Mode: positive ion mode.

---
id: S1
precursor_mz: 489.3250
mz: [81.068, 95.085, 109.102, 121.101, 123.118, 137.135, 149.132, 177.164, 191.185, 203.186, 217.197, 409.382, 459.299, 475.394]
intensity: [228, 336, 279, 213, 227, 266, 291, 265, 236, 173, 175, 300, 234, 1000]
Low-mass fragments fit 123.118 C9H15+, 109.102 C8H13+. No formula scored well. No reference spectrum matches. It comes off at 16.2 min.

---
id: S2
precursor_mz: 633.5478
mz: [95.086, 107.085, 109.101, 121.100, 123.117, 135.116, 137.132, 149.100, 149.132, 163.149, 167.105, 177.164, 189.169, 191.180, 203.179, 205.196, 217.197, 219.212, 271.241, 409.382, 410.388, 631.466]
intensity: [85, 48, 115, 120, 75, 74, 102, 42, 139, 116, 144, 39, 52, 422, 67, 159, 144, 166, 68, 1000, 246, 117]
Low-mass fragments fit 163.149 C12H19+, 123.117 C9H15+, 95.086 C7H11+. No formula scored well. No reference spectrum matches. It comes off at 16.3 min.

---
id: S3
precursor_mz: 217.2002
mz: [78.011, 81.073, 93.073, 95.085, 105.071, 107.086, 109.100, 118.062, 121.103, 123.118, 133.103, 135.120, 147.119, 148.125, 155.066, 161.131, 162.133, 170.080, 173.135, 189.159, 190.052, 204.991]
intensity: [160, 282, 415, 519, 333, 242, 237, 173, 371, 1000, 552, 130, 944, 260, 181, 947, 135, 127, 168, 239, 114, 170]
No formula scored well. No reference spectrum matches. It comes off at 16.2 min.

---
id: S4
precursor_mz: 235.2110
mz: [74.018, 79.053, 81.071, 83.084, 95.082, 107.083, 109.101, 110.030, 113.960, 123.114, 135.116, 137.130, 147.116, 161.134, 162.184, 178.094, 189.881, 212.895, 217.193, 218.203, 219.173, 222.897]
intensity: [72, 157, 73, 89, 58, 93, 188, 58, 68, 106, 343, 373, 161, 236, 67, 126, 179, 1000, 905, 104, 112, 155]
Low-mass fragments fit 83.084 C6H11+. No formula scored well. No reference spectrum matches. It comes off at 16.2 min.

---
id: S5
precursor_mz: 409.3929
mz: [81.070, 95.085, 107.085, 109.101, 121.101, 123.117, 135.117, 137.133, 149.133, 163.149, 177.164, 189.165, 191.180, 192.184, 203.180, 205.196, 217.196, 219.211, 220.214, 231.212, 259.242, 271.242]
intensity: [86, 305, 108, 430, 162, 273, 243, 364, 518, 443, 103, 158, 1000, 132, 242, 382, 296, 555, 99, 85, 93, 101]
Low-mass fragments fit 163.149 C12H19+, 137.133 C10H17+, 135.117 C10H15+, 81.070 C6H9+. No formula scored well. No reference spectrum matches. It comes off at 16.1 min.

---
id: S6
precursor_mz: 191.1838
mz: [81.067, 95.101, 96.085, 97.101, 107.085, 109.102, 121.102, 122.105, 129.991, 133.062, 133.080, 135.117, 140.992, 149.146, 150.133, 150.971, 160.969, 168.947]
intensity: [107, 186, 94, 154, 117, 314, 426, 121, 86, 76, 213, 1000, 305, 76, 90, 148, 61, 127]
No formula scored well. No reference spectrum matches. It comes off at 16.2 min.

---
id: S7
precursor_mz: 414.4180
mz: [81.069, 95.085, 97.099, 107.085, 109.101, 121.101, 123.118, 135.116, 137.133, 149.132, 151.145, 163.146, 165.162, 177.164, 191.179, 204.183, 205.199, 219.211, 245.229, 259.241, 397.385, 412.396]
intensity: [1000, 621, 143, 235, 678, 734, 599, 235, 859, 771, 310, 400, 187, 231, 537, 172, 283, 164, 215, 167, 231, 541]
Low-mass fragments fit 137.133 C10H17+, 123.118 C9H15+, 97.099 C7H13+. No formula scored well. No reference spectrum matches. It comes off at 16.2 min.

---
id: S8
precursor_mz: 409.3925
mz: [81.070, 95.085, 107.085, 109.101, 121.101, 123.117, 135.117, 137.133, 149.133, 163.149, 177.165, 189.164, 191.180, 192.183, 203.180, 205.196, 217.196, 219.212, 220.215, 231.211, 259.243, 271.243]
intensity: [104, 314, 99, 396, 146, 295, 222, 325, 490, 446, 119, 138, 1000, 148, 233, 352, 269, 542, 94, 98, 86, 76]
Low-mass fragments fit 163.149 C12H19+. No formula scored well. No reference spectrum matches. It comes off at 16.1 min.

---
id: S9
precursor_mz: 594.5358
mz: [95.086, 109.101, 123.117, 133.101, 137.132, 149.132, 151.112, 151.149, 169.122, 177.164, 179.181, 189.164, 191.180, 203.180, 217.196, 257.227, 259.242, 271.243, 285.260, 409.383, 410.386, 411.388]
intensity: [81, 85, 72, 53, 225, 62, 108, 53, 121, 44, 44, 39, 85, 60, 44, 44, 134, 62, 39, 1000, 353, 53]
Low-mass fragments fit 151.149 C11H19+, 123.117 C9H15+. No formula scored well. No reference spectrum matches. It comes off at 16.4 min.

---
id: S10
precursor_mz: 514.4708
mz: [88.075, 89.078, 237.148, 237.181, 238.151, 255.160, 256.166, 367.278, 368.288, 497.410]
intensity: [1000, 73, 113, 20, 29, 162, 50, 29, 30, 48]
Low-mass fragments fit 88.075 C4H10NO+. Candidate ion formulas, none certain: C33H60N3O+ (score 0.21, explains 57%). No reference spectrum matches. It comes off at 16.2 min.

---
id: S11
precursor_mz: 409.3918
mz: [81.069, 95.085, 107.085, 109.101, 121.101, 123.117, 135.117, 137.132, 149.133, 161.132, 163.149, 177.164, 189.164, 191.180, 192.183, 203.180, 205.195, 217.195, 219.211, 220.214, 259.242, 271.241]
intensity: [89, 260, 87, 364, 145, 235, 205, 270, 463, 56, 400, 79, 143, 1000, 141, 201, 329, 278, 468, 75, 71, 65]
Low-mass fragments fit 163.149 C12H19+. No formula scored well. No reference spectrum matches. It comes off at 16.3 min.

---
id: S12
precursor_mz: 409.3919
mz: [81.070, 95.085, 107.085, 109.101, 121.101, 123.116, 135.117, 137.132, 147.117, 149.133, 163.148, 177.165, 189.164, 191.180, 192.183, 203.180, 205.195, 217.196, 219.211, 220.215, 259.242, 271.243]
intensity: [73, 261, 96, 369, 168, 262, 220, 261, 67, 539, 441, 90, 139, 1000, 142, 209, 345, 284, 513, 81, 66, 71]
Low-mass fragments fit 163.148 C12H19+. No formula scored well. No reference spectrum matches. It comes off at 16.3 min.

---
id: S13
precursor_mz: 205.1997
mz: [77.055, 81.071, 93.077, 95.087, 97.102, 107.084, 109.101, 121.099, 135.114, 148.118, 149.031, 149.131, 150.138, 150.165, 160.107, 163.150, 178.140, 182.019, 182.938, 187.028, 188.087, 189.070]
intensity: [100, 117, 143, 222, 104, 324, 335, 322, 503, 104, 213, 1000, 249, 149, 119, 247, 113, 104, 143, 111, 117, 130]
No formula scored well. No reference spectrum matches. It comes off at 16.2 min.

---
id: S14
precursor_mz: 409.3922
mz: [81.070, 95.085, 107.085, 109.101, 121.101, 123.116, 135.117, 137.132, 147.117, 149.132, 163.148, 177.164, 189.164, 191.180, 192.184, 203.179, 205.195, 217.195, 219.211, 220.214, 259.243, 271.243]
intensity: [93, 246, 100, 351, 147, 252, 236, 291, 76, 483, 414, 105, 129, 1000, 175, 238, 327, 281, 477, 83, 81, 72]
Low-mass fragments fit 163.148 C12H19+, 135.117 C10H15+. No formula scored well. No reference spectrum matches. It comes off at 16.3 min.

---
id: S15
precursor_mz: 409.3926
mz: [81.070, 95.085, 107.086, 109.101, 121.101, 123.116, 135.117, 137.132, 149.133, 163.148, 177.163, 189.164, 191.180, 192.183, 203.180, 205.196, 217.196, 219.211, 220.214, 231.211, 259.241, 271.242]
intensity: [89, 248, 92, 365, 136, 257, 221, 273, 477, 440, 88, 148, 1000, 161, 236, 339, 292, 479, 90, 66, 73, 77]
Low-mass fragments fit 163.148 C12H19+. No formula scored well. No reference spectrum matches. It comes off at 16.3 min.

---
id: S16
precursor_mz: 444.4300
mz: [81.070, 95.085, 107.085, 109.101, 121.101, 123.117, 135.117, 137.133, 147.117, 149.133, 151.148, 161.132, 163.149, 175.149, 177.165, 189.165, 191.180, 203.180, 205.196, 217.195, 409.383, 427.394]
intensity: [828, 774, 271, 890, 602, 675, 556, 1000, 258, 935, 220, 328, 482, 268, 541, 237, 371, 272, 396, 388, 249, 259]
Low-mass fragments fit 163.149 C12H19+, 135.117 C10H15+. Candidate ion formulas, none certain: C29H54N3+ (score 0.26, explains 96%). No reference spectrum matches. It comes off at 16.2 min.

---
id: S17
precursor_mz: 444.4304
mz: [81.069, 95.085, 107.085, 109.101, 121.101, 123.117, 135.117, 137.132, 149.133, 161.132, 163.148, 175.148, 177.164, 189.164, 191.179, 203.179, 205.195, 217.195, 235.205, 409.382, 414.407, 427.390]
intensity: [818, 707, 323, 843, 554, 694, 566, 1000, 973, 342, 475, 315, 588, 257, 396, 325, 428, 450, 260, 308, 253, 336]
Candidate ion formulas, none certain: C29H54N3+ (score 0.20, explains 96%). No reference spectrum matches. It comes off at 16.2 min.

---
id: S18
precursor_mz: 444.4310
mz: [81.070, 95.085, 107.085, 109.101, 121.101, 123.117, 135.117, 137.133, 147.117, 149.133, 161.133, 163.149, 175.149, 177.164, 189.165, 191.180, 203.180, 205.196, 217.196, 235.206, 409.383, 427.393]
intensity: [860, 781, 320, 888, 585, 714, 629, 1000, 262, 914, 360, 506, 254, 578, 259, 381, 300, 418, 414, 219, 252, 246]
Low-mass fragments fit 163.149 C12H19+, 137.133 C10H17+, 135.117 C10H15+. Candidate ion formulas, none certain: C29H54N3+ (score 0.31, explains 96%). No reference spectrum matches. It comes off at 16.2 min.

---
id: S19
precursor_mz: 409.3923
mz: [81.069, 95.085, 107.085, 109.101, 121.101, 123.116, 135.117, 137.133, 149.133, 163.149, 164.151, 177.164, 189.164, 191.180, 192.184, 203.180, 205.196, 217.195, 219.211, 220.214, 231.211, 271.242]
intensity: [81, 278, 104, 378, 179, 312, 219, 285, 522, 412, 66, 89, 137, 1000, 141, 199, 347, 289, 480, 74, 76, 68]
Low-mass fragments fit 163.149 C12H19+. No formula scored well. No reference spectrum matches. It comes off at 16.3 min.

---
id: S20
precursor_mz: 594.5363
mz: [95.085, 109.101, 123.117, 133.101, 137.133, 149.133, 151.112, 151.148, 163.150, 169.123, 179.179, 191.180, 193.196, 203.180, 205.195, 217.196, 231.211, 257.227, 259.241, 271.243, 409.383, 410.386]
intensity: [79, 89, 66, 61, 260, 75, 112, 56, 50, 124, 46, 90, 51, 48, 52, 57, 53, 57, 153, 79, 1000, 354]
Low-mass fragments fit 137.133 C10H17+, 109.101 C8H13+. No formula scored well. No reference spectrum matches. It comes off at 16.4 min.

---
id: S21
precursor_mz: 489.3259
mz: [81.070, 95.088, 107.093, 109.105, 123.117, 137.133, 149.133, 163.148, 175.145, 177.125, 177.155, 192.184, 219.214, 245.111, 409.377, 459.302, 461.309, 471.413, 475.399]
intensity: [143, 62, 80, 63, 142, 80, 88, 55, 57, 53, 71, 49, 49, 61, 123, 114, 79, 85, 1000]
Low-mass fragments fit 137.133 C10H17+, 81.070 C6H9+. No formula scored well. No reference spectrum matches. It comes off at 16.1 min.

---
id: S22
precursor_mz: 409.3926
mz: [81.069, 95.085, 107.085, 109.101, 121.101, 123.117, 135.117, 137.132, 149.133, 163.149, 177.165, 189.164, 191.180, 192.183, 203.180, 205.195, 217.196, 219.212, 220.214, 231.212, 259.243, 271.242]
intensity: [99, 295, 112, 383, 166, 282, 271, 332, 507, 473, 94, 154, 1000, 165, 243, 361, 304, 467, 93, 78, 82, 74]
Low-mass fragments fit 163.149 C12H19+, 135.117 C10H15+. No formula scored well. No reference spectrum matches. It comes off at 16.4 min.

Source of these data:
Sample origin: Euphorbia horrida
Mass spectrometer: Maxis II q-TOF
Preparation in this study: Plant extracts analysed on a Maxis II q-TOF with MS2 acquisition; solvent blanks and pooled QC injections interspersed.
Dataset: Various plant parts
